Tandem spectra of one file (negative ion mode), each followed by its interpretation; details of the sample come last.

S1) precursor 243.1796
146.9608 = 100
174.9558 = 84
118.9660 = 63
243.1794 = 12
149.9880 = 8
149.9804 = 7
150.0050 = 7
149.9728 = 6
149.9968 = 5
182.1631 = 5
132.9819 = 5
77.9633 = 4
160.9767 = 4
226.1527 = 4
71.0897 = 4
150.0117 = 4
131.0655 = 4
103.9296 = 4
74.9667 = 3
Ion formula C13H24NO3-; adduct and structure open. What was isolated is the M+1 isotope of that ion. The spectrum may be mixed. It comes off at 9.3 min. Energy setting: 35.

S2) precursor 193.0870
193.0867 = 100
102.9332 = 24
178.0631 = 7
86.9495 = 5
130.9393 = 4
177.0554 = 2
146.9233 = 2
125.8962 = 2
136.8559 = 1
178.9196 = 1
Best ion formula, uncertain: C11H13O3-. It comes off at 9.3 min. Energy setting: 35.

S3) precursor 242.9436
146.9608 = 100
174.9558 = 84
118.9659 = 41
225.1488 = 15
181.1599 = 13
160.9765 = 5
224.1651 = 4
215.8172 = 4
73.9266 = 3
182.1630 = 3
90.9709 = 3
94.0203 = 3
Likely inorganic or metal-containing ion. This scan alone may not settle the call. Estimated probability 0.78. It comes off at 9.3 min. Energy setting: 35.

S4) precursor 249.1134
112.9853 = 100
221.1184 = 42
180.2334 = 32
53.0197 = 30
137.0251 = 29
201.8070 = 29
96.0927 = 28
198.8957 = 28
Best ion formula, uncertain: C14H17O4-. Much of the strong signal is not assigned to this ion. It comes off at 9.3 min. Energy setting: 35.

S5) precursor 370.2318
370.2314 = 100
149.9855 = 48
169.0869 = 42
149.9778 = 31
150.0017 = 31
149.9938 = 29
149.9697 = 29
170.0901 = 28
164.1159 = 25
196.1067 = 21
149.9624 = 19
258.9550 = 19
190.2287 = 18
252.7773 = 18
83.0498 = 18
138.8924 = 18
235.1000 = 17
Best ion formula, uncertain: C20H33O6-. What was isolated is the M+1 isotope of that ion. It comes off at 9.3 min. Energy setting: 35.

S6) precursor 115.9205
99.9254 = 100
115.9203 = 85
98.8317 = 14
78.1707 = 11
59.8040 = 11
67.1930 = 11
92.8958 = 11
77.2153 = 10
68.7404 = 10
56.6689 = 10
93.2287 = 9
Likely inorganic or metal-containing ion. This scan alone may not settle the call. Estimated probability 0.78. It comes off at 9.3 min. Energy setting: 35.

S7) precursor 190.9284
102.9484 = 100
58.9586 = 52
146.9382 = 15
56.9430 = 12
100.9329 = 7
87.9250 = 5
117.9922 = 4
Likely inorganic or metal-containing ion. Estimated probability 0.80. It comes off at 9.3 min. Energy setting: 35.

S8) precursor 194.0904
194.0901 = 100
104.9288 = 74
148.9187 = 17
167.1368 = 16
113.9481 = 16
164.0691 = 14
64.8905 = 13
Best ion formula, uncertain: C11H13O3-. What was isolated is the M+1 isotope of that ion. It comes off at 9.3 min. Energy setting: 35.

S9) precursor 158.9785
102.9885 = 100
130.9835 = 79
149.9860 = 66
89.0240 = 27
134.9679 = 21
Neutral losses: CO to 130.9835. No confident formula. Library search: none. The spectrum may be mixed. It comes off at 9.3 min. Energy setting: 35.

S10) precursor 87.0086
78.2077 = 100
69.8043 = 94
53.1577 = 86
Ion formula C3H3O3-; adduct and structure open. Possibly formed in the source. Much of the strong signal is not assigned to this ion. It comes off at 9.4 min. Energy setting: 35.

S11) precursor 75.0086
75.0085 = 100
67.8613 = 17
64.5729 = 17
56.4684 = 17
Ion formula C2H3O3-; adduct and structure open. Possibly formed in the source. It comes off at 9.4 min. Energy setting: 35.

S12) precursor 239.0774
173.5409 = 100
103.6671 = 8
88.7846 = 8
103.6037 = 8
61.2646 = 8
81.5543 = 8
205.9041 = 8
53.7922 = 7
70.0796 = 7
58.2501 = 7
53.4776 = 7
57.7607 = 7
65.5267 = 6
Ion formula C8H15O8-; adduct and structure open. This scan alone may not settle the call. Much of the strong signal is not assigned to this ion. It comes off at 9.4 min. Energy setting: 35.

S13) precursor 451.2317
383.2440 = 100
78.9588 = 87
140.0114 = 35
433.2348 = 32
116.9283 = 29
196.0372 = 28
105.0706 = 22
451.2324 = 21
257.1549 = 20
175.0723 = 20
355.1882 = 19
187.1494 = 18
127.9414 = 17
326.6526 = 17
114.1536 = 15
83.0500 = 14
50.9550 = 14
Best ion formula, uncertain: C22H36NaO8-. Another ion of the same compound would help confirm this. It comes off at 9.4 min. Energy setting: 35.

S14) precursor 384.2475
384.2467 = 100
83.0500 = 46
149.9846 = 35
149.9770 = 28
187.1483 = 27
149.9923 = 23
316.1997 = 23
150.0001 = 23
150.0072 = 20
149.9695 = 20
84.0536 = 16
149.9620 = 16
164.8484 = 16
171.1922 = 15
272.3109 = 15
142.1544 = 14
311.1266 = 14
Ion formula C21H35O6-; adduct and structure open. What was isolated is the M+1 isotope of that ion. It comes off at 9.4 min. Energy setting: 35.

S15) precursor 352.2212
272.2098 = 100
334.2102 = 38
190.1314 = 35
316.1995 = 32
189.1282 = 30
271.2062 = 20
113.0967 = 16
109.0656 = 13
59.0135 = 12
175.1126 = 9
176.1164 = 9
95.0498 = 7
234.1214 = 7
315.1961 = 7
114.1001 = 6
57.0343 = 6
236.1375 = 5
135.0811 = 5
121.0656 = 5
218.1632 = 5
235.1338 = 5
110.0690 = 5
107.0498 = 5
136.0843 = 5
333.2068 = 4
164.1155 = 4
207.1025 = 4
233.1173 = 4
Ion formula C20H31O5-; adduct and structure open. What was isolated is the M+1 isotope of that ion. It comes off at 9.4 min. Energy setting: 35.

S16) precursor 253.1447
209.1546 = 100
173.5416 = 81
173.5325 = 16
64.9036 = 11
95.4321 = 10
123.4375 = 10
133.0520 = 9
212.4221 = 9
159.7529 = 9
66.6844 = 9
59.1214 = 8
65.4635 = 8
Ion formula C14H21O4-; adduct and structure open. Much of the strong signal is not assigned to this ion. It comes off at 9.4 min. Energy setting: 35.

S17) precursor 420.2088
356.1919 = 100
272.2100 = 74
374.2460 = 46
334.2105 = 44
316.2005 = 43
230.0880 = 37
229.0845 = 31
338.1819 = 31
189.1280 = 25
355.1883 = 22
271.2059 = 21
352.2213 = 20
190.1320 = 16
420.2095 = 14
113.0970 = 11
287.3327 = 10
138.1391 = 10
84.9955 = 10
Neutral losses: CH2O2 + H2O to 356.1919. No confident formula. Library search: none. It comes off at 9.4 min. Energy setting: 35.

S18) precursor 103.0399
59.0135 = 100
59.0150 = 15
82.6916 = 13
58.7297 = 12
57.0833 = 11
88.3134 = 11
Ion formula C4H7O3-; adduct and structure open. Estimated probability 1.00. It comes off at 9.4 min. Energy setting: 35.
Peak assignments: 59.0135: C2H3O2- (loss of C2H4O)

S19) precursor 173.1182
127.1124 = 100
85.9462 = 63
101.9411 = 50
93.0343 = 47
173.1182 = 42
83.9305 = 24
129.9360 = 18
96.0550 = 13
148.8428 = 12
Ion formula C9H17O3-; adduct and structure open. It comes off at 9.4 min. Energy setting: 35.

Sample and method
Species: Homo sapiens
Mass spectrometer: Thermo Fusion Tribrid Orbitrap
Sample: clinical group: non-IBD control; treatment: none (non-IBD control); material: colon biopsy; chromatography: Reversed phase; ACQUITY UPLC CSH C18 (100 x 1 mm, 1.7 um); factor: Control; sample source: Biopsy
Title: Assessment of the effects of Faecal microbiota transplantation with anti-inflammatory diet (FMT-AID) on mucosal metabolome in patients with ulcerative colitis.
